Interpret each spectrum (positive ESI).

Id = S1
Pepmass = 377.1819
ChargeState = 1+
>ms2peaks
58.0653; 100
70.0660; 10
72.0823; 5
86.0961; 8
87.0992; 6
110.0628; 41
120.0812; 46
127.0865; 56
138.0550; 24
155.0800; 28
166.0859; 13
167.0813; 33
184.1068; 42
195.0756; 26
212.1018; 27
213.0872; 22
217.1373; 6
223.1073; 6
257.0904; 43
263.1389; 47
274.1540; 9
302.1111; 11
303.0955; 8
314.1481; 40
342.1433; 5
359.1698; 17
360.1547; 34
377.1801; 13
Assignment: Likely formula C18H24N4O5 ([M+H]+, ion C18H25N4O5+).
Peaks:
58.0653 C3H8N+
86.0961 C5H12N+
120.0812 C8H10N+
127.0865 C6H11N2O+
138.0550 C7H8NO2+
166.0859 C9H12NO2+
167.0813 C8H11N2O2+
184.1068 C8H14N3O2+
195.0756 C9H11N2O3+
212.1018 C9H14N3O3+
213.0872 C9H13N2O4+
223.1073 C11H15N2O3+
257.0904 C14H13N2O3+
263.1389 C14H19N2O3+
274.1540 C15H20N3O2+
303.0955 C15H15N2O5+ loss of C3H10N2
314.1481 C17H20N3O3+ loss of CH5NO2
342.1433 C18H20N3O4+ loss of H2O + NH3
359.1698 C18H23N4O4+ loss of H2O
360.1547 C18H22N3O5+ loss of NH3
377.1801 C18H25N4O5+ (precursor)

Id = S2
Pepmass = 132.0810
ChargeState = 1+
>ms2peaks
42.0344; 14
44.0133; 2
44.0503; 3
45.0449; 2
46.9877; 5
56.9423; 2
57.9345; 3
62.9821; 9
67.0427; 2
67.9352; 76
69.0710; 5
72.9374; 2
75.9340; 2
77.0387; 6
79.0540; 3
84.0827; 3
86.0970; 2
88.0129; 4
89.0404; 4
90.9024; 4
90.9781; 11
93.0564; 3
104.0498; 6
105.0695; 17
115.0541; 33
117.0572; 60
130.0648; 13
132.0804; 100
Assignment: Ion formula C9H10N+; adduct and structure open.
Peaks:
42.0344 C2H4N+ loss of C7H6
77.0387 C6H5+ loss of C3H5N
104.0498 C7H6N+ loss of C2H4
105.0695 C8H9+ loss of HCN
115.0541 C9H7+ loss of NH3
117.0572 C8H7N+•
132.0804 C9H10N+ (precursor)

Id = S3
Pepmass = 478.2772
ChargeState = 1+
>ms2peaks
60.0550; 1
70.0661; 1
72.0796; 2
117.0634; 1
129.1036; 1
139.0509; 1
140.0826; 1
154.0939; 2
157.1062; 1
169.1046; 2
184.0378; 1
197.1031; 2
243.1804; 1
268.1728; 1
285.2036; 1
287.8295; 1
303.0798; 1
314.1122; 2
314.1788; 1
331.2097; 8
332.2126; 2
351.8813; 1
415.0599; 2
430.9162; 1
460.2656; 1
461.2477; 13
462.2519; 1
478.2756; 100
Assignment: Tentative composition C22H36N7O5+.
Peaks:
197.1031 C8H13N4O2+
243.1804 C11H23N4O2+
268.1728 C7H22N7O4+
285.2036 C12H25N6O2+
460.2656 C22H34N7O4+ loss of H2O
461.2477 C22H33N6O5+ loss of NH3
478.2756 C22H36N7O5+ (precursor)

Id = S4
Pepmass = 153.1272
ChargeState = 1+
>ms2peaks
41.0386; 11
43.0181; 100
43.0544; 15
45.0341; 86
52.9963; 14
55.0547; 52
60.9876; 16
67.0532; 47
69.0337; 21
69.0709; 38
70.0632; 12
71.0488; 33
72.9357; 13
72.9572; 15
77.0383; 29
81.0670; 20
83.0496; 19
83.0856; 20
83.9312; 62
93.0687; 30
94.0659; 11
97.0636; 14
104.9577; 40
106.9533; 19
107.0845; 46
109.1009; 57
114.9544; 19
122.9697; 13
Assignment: Losses from the precursor: C2H6O to 107.0845, C4H8 to 97.0636. Small ions: 109.1009 C8H13+, 83.0856 C6H11+, 83.0496 C5H7O+, 71.0488 C4H7O+, 69.0337 C4H5O+, 55.0547 C4H7+, 45.0341 C2H5O+, 43.0544 C3H7+, 43.0181 C2H3O+, 41.0386 C3H5+.

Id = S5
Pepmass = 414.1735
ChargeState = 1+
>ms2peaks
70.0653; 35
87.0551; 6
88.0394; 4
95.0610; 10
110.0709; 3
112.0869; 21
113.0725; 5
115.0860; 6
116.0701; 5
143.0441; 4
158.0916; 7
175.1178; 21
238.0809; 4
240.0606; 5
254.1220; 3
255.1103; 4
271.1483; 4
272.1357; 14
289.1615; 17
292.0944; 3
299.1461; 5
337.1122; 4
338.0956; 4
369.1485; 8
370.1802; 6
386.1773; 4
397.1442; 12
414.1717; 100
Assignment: Tentative composition C15H24N7O7+.
Peaks:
70.0653 C4H8N+
87.0551 C3H7N2O+
88.0394 C3H6NO2+
95.0610 C5H7N2+
110.0709 C5H8N3+
112.0869 C5H10N3+
115.0860 C5H11N2O+
116.0701 C5H10NO2+
143.0441 C5H7N2O3+
158.0916 C6H12N3O2+
175.1178 C6H15N4O2+
238.0809 C10H12N3O4+
240.0606 C9H10N3O5+
254.1220 C9H20NO7+
289.1615 C10H21N6O4+
299.1461 C11H19N6O4+
338.0956 C12H14N6O6+•
386.1773 C14H24N7O6+ loss of CO
397.1442 C15H21N6O7+ loss of NH3
414.1717 C15H24N7O7+ (precursor)

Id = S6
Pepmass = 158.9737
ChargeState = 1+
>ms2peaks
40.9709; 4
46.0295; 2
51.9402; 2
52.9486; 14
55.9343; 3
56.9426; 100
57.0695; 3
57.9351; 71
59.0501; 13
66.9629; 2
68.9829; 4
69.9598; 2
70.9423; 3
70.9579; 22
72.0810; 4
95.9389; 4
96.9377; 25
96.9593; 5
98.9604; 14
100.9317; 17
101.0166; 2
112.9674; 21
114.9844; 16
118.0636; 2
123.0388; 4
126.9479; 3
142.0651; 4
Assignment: Likely inorganic or metal-containing ion.

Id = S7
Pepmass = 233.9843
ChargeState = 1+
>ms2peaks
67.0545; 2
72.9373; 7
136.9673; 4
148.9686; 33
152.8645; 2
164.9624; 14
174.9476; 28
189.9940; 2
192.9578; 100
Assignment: Likely inorganic or metal-containing ion.

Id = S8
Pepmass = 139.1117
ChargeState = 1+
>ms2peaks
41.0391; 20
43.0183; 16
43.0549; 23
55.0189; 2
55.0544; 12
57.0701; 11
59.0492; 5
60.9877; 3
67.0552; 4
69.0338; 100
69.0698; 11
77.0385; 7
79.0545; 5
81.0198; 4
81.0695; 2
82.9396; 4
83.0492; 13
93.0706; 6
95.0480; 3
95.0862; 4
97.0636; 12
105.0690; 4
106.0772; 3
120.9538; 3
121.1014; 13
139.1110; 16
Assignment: [M+H]+ of C9H14O; best candidate, uncertain: Isophorone, CC1=CC(=O)CC(C)(C)C1. Likely class: Organooxygen compounds.
Structure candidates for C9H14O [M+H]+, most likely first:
61% Isophorone, CC1=CC(=O)CC(C)(C)C1
8% 4-ethyl-3,4-dimethylcyclopent-2-en-1-one, CCC1(C)CC(=O)C=C1C
5% 2-ethylidene-4,4-dimethylcyclopentan-1-one, CC=C1CC(C)(C)CC1=O
4% 5-ethyl-3-methylcyclohex-2-en-1-one, CCC1CC(=O)C=C(C)C1
4% 3,6-dimethylcyclohept-2-en-1-one, CC1=CC(=O)CC(C)CC1
18% none of these
Peaks:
41.0391 C3H5+ loss of C6H10O
43.0183 C2H3O+ loss of C7H12
43.0549 C3H7+ loss of C6H8O
55.0544 C4H7+ loss of C5H8O
57.0701 C4H9+ loss of C5H6O
59.0492 C3H7O+ loss of C6H8
69.0338 C4H5O+ loss of C5H10
69.0698 C5H9+ loss of C4H6O
77.0385 C6H5+ loss of C3H10O
79.0545 C6H7+ loss of C3H8O
83.0492 C5H7O+ loss of C4H8
93.0706 C7H9+ loss of C2H6O
121.1014 C9H13+ loss of H2O
139.1110 C9H15O+ (precursor)

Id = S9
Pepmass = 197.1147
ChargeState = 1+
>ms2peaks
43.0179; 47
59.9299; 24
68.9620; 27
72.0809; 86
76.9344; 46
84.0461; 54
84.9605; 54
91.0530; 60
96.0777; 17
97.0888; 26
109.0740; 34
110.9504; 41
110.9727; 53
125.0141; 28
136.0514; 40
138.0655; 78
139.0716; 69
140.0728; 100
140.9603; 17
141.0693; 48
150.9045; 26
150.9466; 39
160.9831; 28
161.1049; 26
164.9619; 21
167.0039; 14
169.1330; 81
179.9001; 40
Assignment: Small ions: 138.0655 C6H8N3O+, 72.0809 C4H10N+, 43.0179 C2H3O+.

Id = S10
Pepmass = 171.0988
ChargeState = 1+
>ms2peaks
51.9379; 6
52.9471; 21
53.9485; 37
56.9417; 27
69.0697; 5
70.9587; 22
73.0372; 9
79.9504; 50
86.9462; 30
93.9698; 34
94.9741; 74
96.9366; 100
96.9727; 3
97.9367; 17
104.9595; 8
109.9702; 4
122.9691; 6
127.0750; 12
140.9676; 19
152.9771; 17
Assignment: Small ions: 127.0750 C7H11O2+.

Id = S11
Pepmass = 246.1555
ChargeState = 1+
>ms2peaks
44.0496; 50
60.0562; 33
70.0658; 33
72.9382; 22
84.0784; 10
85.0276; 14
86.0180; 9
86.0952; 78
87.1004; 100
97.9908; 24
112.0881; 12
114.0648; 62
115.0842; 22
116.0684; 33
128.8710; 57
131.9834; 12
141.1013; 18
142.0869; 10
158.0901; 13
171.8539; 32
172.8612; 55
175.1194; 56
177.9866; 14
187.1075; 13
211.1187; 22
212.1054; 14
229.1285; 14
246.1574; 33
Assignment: Tentative composition C9H20N5O3+.

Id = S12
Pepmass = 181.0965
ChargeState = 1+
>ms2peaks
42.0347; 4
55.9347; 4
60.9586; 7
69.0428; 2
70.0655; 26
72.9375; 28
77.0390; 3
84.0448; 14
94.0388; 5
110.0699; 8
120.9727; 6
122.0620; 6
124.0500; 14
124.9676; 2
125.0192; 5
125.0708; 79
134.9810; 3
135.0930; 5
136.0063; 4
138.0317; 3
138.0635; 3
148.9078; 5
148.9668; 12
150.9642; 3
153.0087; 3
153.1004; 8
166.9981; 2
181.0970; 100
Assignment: Tentative composition C9H13N2O2+. This spectrum alone may not be enough to confirm it.
Peaks:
70.0655 C4H8N+
84.0448 C4H6NO+ loss of C5H7NO
125.0708 C6H9N2O+ loss of C3H4O
181.0970 C9H13N2O2+ (precursor)

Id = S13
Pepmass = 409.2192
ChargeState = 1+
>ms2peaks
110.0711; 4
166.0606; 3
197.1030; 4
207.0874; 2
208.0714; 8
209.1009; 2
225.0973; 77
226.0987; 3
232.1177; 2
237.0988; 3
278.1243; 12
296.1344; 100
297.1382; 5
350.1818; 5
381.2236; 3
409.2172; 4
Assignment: Tentative composition C18H29N6O5+.
Peaks:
110.0711 C5H8N3+
197.1030 C8H13N4O2+
208.0714 C9H10N3O3+
225.0973 C9H13N4O3+
278.1243 C12H16N5O3+
296.1344 C12H18N5O4+
350.1818 C16H24N5O4+ loss of C2H5NO
409.2172 C18H29N6O5+ (precursor)

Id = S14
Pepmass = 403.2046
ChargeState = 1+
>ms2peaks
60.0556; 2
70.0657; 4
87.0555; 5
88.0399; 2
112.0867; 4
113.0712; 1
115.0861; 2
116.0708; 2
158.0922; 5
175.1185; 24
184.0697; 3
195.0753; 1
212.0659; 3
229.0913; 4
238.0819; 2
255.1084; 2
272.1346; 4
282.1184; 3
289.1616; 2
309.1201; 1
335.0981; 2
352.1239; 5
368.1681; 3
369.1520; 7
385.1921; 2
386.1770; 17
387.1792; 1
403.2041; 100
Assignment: Tentatively Asn-Asn-Arg, NC(=O)CC(N)C(=O)NC(CC(N)=O)C(=O)NC(CCCN=C(N)N)C(=O)O or a related isomer (C14H26N8O6, [M+H]+). Likely class: Polypeptides.
Structure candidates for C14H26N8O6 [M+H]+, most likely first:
59% Asn-Asn-Arg, NC(=O)CC(N)C(=O)NC(CC(N)=O)C(=O)NC(CCCN=C(N)N)C(=O)O
41% none of these
Peaks:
70.0657 C4H8N+
87.0555 C3H7N2O+
88.0399 C3H6NO2+
112.0867 C5H10N3+
113.0712 C5H9N2O+
115.0861 C5H11N2O+
116.0708 C5H10NO2+
158.0922 C6H12N3O2+
175.1185 C6H15N4O2+
195.0753 C9H11N2O3+
212.0659 C8H10N3O4+
238.0819 C10H12N3O4+
255.1084 C10H15N4O4+
272.1346 C10H18N5O4+
282.1184 C11H16N5O4+
289.1616 C10H21N6O4+
368.1681 C14H22N7O5+ loss of H2O + NH3
385.1921 C14H25N8O5+ loss of H2O
386.1770 C14H24N7O6+ loss of NH3
403.2041 C14H27N8O6+ (precursor)

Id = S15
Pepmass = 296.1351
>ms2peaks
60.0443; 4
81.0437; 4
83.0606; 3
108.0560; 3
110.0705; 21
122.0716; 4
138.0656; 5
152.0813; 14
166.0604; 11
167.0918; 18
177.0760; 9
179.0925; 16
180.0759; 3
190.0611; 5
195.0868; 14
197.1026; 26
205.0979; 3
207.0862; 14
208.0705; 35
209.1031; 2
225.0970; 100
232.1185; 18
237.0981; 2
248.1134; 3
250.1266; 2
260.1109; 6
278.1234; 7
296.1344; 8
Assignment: Tentative composition C12H18N5O4+.
Structure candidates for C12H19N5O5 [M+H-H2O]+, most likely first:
28% CC(NC(=O)C(Cc1cnc[nH]1)NC(=O)C(N)CO)C(=O)O
72% none of these
Peaks:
81.0437 C4H5N2+
110.0705 C5H8N3+
122.0716 C6H8N3+
138.0656 C6H8N3O+
152.0813 C7H10N3O+
166.0604 C7H8N3O2+
167.0918 C7H11N4O+
177.0760 C8H9N4O+
179.0925 C8H11N4O+
190.0611 C9H8N3O2+
195.0868 C8H11N4O2+
197.1026 C8H13N4O2+ loss of C4H5NO2
207.0862 C9H11N4O2+ loss of C3H7NO2
208.0705 C9H10N3O3+ loss of C3H8N2O
225.0970 C9H13N4O3+ loss of C3H5NO
232.1185 C11H14N5O+ loss of CH2O2 + H2O
278.1234 C12H16N5O3+ loss of H2O
296.1344 C12H18N5O4+ (precursor)

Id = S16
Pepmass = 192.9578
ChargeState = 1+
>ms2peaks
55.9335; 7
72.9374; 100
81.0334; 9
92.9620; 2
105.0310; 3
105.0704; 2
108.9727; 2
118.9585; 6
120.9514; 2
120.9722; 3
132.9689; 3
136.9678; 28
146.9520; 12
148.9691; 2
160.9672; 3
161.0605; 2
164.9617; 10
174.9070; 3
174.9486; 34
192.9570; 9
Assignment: Likely inorganic or metal-containing ion.

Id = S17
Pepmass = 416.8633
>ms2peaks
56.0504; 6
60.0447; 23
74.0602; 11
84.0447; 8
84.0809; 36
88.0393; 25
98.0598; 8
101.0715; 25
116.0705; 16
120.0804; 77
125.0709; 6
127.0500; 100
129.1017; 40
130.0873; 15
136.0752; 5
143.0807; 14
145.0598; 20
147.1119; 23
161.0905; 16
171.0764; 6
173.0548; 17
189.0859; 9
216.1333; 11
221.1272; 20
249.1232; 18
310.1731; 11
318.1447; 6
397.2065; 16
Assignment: Small ions: 173.0548 C6H9N2O4+, 171.0764 C7H11N2O3+, 147.1119 C6H15N2O2+, 145.0598 C5H9N2O3+, 143.0807 C6H11N2O2+, 136.0752 C8H10NO+, 129.1017 C6H13N2O+, 127.0500 C5H7N2O2+, 125.0709 C6H9N2O+, 120.0804 C8H10N+, 116.0705 C5H10NO2+, 98.0598 C5H8NO+, 88.0393 C3H6NO2+, 84.0809 C5H10N+, 84.0447 C4H6NO+, 74.0602 C3H8NO+, 60.0447 C2H6NO+. Often a marker: 120.0804 (phenylalanine immonium), 84.0809 (lysine or pipecolate immonium); isomers are possible.

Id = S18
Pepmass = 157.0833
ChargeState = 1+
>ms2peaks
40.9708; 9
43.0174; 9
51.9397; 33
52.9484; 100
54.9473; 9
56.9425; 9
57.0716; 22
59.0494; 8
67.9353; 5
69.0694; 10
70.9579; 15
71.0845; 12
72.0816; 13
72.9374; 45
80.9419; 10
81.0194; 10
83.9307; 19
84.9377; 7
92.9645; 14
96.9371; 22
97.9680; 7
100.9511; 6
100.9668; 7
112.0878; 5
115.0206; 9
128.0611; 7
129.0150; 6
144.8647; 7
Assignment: Small ions: 59.0494 C3H7O+.

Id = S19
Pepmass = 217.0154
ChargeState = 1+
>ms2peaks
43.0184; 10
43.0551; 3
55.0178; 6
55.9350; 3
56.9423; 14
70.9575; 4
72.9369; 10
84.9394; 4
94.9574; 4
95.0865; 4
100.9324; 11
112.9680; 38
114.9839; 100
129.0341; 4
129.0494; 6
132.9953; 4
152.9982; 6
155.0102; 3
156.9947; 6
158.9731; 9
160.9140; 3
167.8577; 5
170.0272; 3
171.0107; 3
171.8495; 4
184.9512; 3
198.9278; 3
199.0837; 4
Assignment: Likely inorganic or metal-containing ion.

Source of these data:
Species: Homo sapiens
MS platform: 6545 Q-TOF LC/MS
Project: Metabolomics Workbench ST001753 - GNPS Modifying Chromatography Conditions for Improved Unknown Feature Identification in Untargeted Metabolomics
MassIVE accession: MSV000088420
